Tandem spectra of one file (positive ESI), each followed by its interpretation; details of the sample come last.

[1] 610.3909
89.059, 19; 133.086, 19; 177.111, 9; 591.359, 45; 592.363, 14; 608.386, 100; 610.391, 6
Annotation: By mass alone: 133.086 C6H13O3+, 89.059 C4H9O2+. Commonly read as 133.086 (polyethylene glycol unit), 89.059 (polyethylene glycol unit), though other structures fit. Eluted at 184 s.

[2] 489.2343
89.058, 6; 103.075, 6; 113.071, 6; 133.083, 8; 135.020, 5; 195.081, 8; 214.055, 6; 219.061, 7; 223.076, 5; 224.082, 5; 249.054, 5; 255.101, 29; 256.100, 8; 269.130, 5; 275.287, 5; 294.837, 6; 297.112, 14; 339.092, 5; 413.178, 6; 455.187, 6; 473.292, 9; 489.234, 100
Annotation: By mass alone: 113.071 C5H9N2O+. Eluted at 184 s.

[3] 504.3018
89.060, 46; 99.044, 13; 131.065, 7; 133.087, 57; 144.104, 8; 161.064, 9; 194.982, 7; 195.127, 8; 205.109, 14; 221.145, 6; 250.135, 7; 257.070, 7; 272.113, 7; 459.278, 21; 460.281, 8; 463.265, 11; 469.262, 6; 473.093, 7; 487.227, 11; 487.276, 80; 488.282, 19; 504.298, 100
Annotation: Tentative composition C21H46NO12+. This ion alone may not settle the call. Eluted at 185 s.
Peak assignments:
- m/z 504.298 C21H46NO12+ precursor
- m/z 487.276 C21H43O12+ (NH3 lost)
- m/z 469.262 C21H41O11+ (H2O + NH3 lost)
- m/z 459.278 C20H43O11+ (CH3NO lost)
- m/z 272.113 C12H18NO6+
- m/z 205.109 C12H15NO2+•
- m/z 133.087 C6H13O3+
- m/z 99.044 C5H7O2+
- m/z 89.060 C4H9O2+

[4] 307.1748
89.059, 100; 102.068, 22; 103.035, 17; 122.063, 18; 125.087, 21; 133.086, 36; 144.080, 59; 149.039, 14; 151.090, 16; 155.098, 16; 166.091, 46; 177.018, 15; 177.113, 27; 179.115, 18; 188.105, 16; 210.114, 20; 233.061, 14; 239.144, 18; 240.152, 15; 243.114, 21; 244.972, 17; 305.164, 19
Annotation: By mass alone: 144.080 C10H10N+, 133.086 C6H13O3+, 89.059 C4H9O2+. Commonly read as 133.086 (polyethylene glycol unit), 89.059 (polyethylene glycol unit), though other structures fit. Eluted at 185 s.

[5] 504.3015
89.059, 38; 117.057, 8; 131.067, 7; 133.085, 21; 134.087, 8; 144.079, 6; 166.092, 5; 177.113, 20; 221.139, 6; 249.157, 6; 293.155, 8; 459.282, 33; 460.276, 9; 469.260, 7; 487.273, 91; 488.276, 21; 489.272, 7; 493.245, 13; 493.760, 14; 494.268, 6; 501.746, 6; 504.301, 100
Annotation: Tentative composition C21H46NO12+. This ion alone may not settle the call. Eluted at 186 s.
Peak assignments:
- m/z 504.301 C21H46NO12+ precursor
- m/z 487.273 C21H43O12+ (NH3 lost)
- m/z 460.276 C19H42NO11+ (C2H4O lost)
- m/z 459.282 C20H43O11+ (CH3NO lost)
- m/z 221.139 C10H21O5+
- m/z 133.085 C6H13O3+
- m/z 89.059 C4H9O2+

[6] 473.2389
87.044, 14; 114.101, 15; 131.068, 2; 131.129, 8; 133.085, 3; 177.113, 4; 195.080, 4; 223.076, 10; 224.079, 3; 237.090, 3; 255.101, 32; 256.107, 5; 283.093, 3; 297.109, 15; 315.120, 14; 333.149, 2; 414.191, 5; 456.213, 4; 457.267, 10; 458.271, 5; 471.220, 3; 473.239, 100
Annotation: Formula candidates: C24H33N4O6+ (score 0.44, explains 87%). Neutral losses: NH3 to 456.213. By mass alone: 131.129 C5H15N4+, 114.101 C5H12N3+, 87.044 C4H7O2+. Eluted at 187 s.

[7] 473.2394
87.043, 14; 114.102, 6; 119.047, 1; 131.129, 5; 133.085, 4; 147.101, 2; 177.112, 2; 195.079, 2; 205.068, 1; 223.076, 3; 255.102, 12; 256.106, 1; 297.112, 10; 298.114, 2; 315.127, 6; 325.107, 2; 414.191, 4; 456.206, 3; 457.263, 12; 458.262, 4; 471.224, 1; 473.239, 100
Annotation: By mass alone: 131.129 C5H15N4+, 114.102 C5H12N3+, 87.043 C4H7O2+. Eluted at 187 s.

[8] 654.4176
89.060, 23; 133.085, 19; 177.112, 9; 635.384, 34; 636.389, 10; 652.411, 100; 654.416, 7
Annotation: Tentatively HO-PEG14-OH, OCCOCCOCCOCCOCCOCCOCCOCCOCCOCCOCCOCCOCCOCCO (C28H58O15, [M+NH4]+). What was isolated is the M+2 isotope of that ion. Eluted at 188 s.

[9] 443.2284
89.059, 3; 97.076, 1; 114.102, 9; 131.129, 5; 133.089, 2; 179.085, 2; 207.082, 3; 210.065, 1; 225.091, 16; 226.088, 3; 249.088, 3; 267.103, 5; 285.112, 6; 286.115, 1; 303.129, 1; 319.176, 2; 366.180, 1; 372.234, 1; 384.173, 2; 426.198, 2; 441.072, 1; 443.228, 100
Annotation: Likely formula C23H30N4O5 ([M+H]+, ion C23H31N4O5+). Eluted at 188 s.
Peak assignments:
- m/z 443.228 C23H31N4O5+ precursor
- m/z 366.180 C21H24N3O3+ (C2H7NO2 lost)
- m/z 319.176 C16H23N4O3+ (C7H8O2 lost)
- m/z 285.112 C17H17O4+ (C6H14N4O lost)
- m/z 267.103 C20H13N+•
- m/z 249.088 C15H11N3O+•
- m/z 225.091 C15H13O2+
- m/z 210.065 C12H8N3O+
- m/z 179.085 C14H11+
- m/z 131.129 C5H15N4+
- m/z 114.102 C5H12N3+
- m/z 97.076 C5H9N2+

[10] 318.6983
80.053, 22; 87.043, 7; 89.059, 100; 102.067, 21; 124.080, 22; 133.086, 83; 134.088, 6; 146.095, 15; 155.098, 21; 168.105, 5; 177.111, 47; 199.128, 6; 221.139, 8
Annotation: By mass alone: 89.059 C4H9O2+, 87.043 C4H7O2+. Commonly read as 89.059 (polyethylene glycol unit), though other structures fit. Eluted at 188 s.

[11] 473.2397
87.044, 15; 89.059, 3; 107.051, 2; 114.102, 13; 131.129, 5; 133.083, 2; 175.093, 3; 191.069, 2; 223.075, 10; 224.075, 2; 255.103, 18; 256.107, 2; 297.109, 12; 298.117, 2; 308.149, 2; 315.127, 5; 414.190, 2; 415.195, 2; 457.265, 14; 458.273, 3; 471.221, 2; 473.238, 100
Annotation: By mass alone: 131.129 C5H15N4+, 89.059 C4H9O2+, 87.044 C4H7O2+. Commonly read as 89.059 (polyethylene glycol unit), though other structures fit. Eluted at 189 s.

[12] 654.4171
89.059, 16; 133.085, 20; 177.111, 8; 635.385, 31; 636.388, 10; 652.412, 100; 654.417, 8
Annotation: Tentatively HO-PEG14-OH, OCCOCCOCCOCCOCCOCCOCCOCCOCCOCCOCCOCCOCCOCCO (C28H58O15, [M+NH4]+). What was isolated is the M+2 isotope of that ion. Eluted at 189 s.

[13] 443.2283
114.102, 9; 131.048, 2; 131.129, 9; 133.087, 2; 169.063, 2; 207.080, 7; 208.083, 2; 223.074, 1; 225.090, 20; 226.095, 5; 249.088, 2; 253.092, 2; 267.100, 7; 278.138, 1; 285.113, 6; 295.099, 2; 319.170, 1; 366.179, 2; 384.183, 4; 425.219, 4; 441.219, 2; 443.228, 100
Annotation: Likely formula C23H30N4O5 ([M+H]+, ion C23H31N4O5+). A better scan would help confirm this. Eluted at 189 s.
Peak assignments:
- m/z 443.228 C23H31N4O5+ precursor
- m/z 425.219 C23H29N4O4+ (H2O lost)
- m/z 366.179 C21H24N3O3+ (C2H7NO2 lost)
- m/z 285.113 C17H17O4+ (C6H14N4O lost)
- m/z 278.138 C15H20NO4+ (C8H11N3O lost)
- m/z 267.100 C17H15O3+ (C6H16N4O2 lost)
- m/z 253.092 C10H13N4O4+ (C13H18O lost)
- m/z 249.088 C12H13N2O4+ (C11H18N2O lost)
- m/z 225.090 C15H13O2+
- m/z 223.074 C15H11O2+
- m/z 207.080 C15H11O+
- m/z 131.129 C5H15N4+
- m/z 131.048 C9H7O+
- m/z 114.102 C5H12N3+

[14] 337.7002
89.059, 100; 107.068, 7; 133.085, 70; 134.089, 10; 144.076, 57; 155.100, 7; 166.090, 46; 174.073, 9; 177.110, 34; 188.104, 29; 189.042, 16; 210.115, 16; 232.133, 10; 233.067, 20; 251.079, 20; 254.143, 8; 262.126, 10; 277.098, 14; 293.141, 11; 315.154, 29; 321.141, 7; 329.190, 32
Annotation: By mass alone: 89.059 C4H9O2+. Commonly read as 89.059 (polyethylene glycol unit), though other structures fit. Eluted at 189 s.

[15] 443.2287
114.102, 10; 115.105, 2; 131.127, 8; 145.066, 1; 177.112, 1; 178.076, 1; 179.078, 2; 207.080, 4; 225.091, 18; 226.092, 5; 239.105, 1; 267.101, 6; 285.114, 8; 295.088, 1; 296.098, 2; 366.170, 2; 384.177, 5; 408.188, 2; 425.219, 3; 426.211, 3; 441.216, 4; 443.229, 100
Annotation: Likely formula C23H30N4O5 ([M+H]+, ion C23H31N4O5+). Eluted at 190 s.
Peak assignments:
- m/z 443.229 C23H31N4O5+ precursor
- m/z 425.219 C23H29N4O4+ (H2O lost)
- m/z 408.188 C23H26N3O4+ (H2O + NH3 lost)
- m/z 384.177 C20H24N4O4+•
- m/z 366.170 C22H24NO4+ (CH7N3O lost)
- m/z 285.114 C20H15NO+•
- m/z 267.101 C17H15O3+ (C6H16N4O2 lost)
- m/z 225.091 C15H13O2+
- m/z 207.080 C15H11O+
- m/z 179.078 C4H11N4O4+
- m/z 114.102 C5H12N3+

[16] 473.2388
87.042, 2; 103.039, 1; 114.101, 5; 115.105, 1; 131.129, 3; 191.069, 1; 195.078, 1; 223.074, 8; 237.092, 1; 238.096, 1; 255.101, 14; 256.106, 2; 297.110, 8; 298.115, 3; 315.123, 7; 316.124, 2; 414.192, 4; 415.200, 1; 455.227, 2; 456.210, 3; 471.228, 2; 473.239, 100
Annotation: Formula candidates: C24H33N4O6+ (score 0.55, explains 82%). The first would be C24H32N4O6 as [M+H]+. Under C24H33N4O6+: main product ions: 456.210 C24H30N3O6+, 455.227 C24H31N4O5+, 414.192 C23H28NO6+, 315.123 C18H19O5+, 255.101 C16H15O3+, 238.096 C14H12N3O+, 223.074 C15H11O2+, 131.129 C5H15N4+, 103.039 C4H7O3+. Neutral losses: NH3 to 456.210, H2O to 455.227. Eluted at 191 s.

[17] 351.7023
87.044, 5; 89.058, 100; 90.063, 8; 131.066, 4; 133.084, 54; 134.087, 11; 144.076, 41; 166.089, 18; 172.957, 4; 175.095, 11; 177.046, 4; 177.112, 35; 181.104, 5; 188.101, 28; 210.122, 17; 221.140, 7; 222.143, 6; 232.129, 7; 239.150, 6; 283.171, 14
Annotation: By mass alone: 144.076 C5H10N3O2+, 87.044 C4H7O2+. Eluted at 192 s.

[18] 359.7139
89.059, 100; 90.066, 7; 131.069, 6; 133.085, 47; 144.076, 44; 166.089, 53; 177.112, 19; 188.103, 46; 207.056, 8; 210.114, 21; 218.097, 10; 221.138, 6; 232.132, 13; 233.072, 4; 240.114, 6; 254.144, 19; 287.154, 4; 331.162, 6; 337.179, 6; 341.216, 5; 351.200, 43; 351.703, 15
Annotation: By mass alone: 144.076 C5H10N3O2+, 89.059 C4H9O2+. Commonly read as 89.059 (polyethylene glycol unit), though other structures fit. Eluted at 193 s.

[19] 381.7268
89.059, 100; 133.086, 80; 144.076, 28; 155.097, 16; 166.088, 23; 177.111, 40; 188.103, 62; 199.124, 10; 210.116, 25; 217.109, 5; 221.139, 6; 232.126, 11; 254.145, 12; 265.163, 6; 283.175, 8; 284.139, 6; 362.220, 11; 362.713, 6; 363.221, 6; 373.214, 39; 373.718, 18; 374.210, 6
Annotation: By mass alone: 144.076 C5H10N3O2+, 133.086 C6H13O3+, 89.059 C4H9O2+. Commonly read as 133.086 (polyethylene glycol unit), 89.059 (polyethylene glycol unit), though other structures fit. Eluted at 195 s.

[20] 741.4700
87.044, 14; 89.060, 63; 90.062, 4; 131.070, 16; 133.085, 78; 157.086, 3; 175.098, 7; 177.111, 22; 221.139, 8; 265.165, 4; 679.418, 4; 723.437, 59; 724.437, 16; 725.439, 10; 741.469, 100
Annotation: By mass alone: 89.060 C4H9O2+, 87.044 C4H7O2+. Commonly read as 89.060 (polyethylene glycol unit), though other structures fit. Eluted at 195 s.

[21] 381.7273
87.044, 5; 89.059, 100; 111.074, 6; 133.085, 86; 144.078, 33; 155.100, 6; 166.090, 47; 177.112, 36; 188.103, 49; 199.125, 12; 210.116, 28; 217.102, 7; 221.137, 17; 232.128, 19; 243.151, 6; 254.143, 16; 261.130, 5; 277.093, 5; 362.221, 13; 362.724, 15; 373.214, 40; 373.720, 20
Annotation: By mass alone: 89.059 C4H9O2+, 87.044 C4H7O2+. Commonly read as 89.059 (polyethylene glycol unit), though other structures fit. Eluted at 196 s.

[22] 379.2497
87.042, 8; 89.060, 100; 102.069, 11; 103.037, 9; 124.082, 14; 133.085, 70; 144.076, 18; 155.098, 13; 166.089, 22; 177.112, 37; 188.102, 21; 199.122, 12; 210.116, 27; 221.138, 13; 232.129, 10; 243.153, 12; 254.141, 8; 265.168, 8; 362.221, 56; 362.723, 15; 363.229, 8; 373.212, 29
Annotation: Tentative composition C22H35O5+. A better scan would help confirm this. Eluted at 196 s.

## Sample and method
Organism or sample type: Homo sapiens
Mass spectrometer: maXis impact HD
Material: stool (fecal swab)
Extract: 90% ethanol-water
Method: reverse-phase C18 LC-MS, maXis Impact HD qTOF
Study: American Gut Phase 1 - Metabolomics
Tags: human, stool, fecal, metabolome
Repository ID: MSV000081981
